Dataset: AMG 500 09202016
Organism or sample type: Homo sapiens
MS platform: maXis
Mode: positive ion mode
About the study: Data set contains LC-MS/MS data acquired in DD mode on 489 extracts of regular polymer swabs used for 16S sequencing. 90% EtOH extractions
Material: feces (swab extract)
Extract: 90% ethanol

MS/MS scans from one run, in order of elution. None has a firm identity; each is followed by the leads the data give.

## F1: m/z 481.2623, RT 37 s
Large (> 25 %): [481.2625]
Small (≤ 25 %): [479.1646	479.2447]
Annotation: Tentative composition C20H42NaO11+. This ion alone may not settle the call.

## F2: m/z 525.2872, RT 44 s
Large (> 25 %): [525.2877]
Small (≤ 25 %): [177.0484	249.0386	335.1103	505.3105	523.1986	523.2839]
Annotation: Composition C22H46NaO12+; not identified further. This ion alone may not settle the call.

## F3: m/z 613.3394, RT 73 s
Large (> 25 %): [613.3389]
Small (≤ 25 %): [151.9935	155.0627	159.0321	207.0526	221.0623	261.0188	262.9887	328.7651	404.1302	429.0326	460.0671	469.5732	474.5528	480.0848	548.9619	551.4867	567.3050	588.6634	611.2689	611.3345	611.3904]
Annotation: Composition C26H54NaO14+; not identified further. This ion alone may not settle the call.

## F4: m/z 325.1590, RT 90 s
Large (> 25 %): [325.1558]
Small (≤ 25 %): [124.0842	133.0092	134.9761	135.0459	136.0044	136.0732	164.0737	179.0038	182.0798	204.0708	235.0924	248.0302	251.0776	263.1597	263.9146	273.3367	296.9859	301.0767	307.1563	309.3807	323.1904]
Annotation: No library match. No confident formula.

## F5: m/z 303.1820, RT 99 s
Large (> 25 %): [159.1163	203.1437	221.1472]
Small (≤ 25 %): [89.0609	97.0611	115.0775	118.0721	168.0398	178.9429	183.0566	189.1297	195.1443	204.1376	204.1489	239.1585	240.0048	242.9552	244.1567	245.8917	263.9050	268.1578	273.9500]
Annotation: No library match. No confident formula. Small ions: 159.1163 C12H15+.

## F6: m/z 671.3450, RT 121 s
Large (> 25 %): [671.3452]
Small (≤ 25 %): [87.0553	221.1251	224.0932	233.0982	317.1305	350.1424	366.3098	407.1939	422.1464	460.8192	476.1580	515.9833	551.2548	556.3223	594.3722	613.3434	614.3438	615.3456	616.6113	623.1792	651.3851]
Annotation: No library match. Formula candidates: C41H48N2NaO5+ (71% of fragment height). Small ions: 87.0553 C3H7N2O+.

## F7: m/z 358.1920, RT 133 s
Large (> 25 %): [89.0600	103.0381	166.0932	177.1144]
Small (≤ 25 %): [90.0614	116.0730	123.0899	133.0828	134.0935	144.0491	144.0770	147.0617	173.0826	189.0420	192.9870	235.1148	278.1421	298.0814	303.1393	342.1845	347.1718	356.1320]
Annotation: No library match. No confident formula. Small ions: 103.0381 C4H7O3+, 89.0600 C4H9O2+.

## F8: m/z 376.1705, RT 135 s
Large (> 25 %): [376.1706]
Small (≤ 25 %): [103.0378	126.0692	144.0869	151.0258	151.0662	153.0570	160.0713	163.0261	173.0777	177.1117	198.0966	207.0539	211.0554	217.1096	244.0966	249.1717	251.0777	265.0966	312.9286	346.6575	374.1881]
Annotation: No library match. No confident formula.
